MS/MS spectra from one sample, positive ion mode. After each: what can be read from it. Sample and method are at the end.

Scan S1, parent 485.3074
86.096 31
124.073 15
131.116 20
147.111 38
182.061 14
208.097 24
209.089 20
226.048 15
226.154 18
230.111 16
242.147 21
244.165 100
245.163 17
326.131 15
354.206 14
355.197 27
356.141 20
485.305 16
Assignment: By mass alone: 147.111 C6H15N2O2+, 86.096 C5H12N+. Commonly read as 86.096 (leucine or isoleucine immonium), though other structures fit. No formula scored well. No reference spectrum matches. tR 32 s.

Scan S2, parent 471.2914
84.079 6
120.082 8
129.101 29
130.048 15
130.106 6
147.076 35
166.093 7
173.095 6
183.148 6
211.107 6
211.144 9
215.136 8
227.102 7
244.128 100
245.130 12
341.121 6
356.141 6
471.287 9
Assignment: C21H39N6O6+; most likely C21H38N6O6 as [M+H]+. No structure assigned. A better scan would help confirm this. tR 32 s.
Peak assignments: 471.287 C21H39N6O6+ precursor; 244.128 C10H18N3O4+; 211.144 C11H19N2O2+; 211.107 C10H15N2O3+; 183.148 C10H19N2O+; 173.095 C12H13O+; 147.076 C5H11N2O3+; 129.101 C6H13N2O+; 84.079 C5H10N+
Structure candidates for C21H38N6O6 [M+H]+, most likely first: 0.14 CC(C)C(NC(=O)C(N)CCCCN)C(=O)N1CCCC1C(=O)NC(CCC(N)=O)C(=O)O (in silico); 0.86 something else

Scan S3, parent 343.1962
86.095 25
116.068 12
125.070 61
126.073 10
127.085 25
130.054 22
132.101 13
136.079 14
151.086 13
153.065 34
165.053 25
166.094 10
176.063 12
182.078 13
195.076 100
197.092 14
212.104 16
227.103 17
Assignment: Ion formula probably C15H27N4O5+. This spectrum alone may not be enough to confirm it. tR 32 s.
Peak assignments: 227.103 C10H15N2O4+; 197.092 C9H13N2O3+; 195.076 C9H11N2O3+; 153.065 C7H9N2O2+; 151.086 C8H11N2O+; 132.101 C6H14NO2+; 125.070 C6H9N2O+

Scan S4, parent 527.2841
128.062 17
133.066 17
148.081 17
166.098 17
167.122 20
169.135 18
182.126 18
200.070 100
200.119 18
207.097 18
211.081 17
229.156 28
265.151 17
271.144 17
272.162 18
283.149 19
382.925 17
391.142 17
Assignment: No formula scored well. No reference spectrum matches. tR 311 s.

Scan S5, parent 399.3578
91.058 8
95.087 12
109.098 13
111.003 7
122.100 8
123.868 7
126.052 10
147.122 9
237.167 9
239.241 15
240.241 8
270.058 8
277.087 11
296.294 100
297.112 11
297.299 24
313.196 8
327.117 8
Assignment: C23H47N2O3+; most likely C23H46N2O3 as [M+H]+. No structure assigned. Class: Carboxylic acids and derivatives. tR 402 s.
Peak assignments: 296.294 C19H38NO+
Structure candidates for C23H46N2O3 [M+H]+, most likely first: 0.47 pendecamaine, CCCCCCCCCCCCCCCC(=O)NCCC[N+](C)(C)CC(=O)[O-]; 0.53 something else

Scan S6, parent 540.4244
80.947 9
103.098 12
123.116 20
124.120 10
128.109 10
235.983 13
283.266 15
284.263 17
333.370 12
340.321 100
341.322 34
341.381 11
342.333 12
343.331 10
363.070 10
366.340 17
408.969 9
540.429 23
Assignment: Ion formula probably C31H58NO6+. tR 469 s.
Peak assignments: 540.429 C31H58NO6+ precursor; 342.333 C21H44NO2+; 340.321 C21H42NO2+; 123.116 C9H15+

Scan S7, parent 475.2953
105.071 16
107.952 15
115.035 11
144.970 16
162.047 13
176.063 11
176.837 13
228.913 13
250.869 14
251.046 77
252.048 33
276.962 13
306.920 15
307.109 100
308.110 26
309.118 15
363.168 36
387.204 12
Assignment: Ion formula probably C28H44O4P+. A better scan would help confirm this. tR 489 s.

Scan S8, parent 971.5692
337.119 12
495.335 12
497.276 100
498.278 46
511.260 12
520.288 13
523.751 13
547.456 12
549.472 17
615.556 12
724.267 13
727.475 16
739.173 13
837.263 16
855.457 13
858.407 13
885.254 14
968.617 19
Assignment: Ion formula C56H86NaO8P2+; adduct and structure open. This ion alone may not settle the call. tR 501 s.

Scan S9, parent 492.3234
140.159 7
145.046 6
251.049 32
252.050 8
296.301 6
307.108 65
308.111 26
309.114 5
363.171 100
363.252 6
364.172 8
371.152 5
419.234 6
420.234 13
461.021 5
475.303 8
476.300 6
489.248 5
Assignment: Ion formula probably C28H47NO4P+. tR 501 s.
Peak assignments: 419.234 C24H36O4P+; 363.171 C20H28O4P+; 307.108 C16H20O4P+

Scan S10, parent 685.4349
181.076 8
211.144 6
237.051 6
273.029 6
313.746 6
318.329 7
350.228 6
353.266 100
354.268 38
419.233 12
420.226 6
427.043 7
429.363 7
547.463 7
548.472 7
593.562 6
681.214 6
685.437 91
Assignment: Ion formula probably C42H63NaO4P+. This ion alone may not settle the call. tR 503 s.

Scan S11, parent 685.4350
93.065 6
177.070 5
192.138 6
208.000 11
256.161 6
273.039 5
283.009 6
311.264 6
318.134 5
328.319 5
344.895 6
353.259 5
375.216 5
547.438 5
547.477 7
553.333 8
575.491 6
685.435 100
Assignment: Ion formula probably C42H63NaO4P+. This ion alone may not settle the call. tR 533 s.

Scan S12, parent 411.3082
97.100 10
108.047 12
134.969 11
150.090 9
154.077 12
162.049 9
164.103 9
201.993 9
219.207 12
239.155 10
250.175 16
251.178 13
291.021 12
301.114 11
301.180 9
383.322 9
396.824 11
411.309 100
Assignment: Ion formula probably C22H44NaO5+. This ion alone may not settle the call. tR 538 s.

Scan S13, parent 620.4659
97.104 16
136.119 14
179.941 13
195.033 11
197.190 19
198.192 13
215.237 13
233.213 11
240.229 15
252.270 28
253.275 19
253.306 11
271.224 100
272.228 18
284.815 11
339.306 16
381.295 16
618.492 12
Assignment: Ion formula probably C33H67NO7P+. Class: Glycerophospholipids. tR 555 s.
Peak assignments: 339.306 C25H39+; 271.224 C16H31O3+; 215.237 C14H31O+; 197.190 C13H25O+

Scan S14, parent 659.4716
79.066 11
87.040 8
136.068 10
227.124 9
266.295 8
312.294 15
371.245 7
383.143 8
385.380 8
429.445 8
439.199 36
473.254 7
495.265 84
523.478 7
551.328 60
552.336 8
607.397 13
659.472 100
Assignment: Ion formula probably C34H68NaO10+. This ion alone may not settle the call. Much of the strong signal is not assigned to this ion. tR 571 s.

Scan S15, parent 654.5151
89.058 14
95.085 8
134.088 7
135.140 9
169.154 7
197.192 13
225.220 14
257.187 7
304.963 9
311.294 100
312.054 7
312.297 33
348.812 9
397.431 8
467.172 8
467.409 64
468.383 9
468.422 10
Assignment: C34H72NO10+; most likely C34H68O10 as [M+NH4]+. No structure assigned. tR 572 s.
Peak assignments: 311.294 C20H39O2+; 257.187 C18H25O+; 225.220 C15H29O+; 95.085 C7H11+
Structure candidates for C34H68O10 [M+NH4]+, most likely first: 0.43 CCCCCCCCCCCCCCCCCC(=O)OCCOCCOCCOCCOCCOCCOCCOCCO; 0.06 CC(C)CCCCCCCCCCCCCCC(=O)OCCOCCOCCOCCOCCOCCOCCOCCO; 0.51 something else

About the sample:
Species named by the depositors: Homo sapiens
Instrument: maXis
Preparation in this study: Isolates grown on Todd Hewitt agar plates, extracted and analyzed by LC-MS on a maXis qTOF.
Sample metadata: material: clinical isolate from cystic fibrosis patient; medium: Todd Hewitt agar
Title: CF Strains Todd Hewitt Agar
Tags: Cystic fibrosis, bacterial isolates
